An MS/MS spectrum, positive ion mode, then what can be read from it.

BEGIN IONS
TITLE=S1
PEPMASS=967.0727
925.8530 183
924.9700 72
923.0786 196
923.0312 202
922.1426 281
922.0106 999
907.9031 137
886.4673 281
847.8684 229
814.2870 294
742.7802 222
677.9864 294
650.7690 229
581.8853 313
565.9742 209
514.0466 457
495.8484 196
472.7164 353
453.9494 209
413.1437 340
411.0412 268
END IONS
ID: Mass differences fit CO2 to 923.0786, C2H7N to 922.0106. Formula: undetermined. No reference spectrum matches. tR 1.5 min.

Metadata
Species: Homo sapiens
Mass spectrometer: maXis
Material: skin swab, Face
Clinical group: healthy
Method: C18 positive ESI, maXis Q-TOF
Treatment: common beauty products applied
Time: week 5.5
Title: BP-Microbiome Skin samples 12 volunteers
